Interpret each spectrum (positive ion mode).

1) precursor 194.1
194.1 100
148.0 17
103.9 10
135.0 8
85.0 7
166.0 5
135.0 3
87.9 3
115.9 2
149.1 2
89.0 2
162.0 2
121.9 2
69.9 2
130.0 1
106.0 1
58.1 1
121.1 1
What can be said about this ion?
Reads as inorganic or metal-containing ion. (p = 0.80).

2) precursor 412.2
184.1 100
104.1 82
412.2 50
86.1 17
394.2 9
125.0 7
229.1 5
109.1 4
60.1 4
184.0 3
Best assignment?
Tentatively the lipid LPC 9:1;O (C17H34NO8P, [M+H]+). (p = 0.76).

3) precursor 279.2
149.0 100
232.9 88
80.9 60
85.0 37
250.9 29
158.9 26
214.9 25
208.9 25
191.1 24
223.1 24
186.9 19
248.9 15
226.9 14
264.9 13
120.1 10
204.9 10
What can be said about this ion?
Tentative composition C16H23O4+.

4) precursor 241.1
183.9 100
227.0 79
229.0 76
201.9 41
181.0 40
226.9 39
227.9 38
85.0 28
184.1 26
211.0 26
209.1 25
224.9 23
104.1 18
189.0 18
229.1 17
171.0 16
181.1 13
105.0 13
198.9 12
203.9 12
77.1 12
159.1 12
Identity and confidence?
Ion formula C9H14NaO6+; adduct and structure open.

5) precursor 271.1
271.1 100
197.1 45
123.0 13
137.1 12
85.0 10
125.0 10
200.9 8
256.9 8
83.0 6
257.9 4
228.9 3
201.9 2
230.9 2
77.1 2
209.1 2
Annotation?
Tentative composition C11H20NaO6+. (p = 0.52).

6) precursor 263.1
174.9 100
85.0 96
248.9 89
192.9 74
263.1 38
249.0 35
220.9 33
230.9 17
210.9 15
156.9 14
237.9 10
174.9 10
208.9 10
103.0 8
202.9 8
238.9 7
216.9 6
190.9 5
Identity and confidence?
Reads as inorganic or metal-containing ion. (p = 0.80).

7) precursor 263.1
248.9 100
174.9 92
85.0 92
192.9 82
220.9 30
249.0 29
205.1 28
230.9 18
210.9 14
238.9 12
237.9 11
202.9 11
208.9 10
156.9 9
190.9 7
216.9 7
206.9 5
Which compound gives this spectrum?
Reads as inorganic or metal-containing ion. (p = 0.80).

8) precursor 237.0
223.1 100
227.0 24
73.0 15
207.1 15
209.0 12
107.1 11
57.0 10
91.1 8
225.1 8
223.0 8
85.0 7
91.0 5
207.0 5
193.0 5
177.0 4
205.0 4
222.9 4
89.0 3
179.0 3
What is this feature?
Reads as siloxane background ion. (p = 0.95).
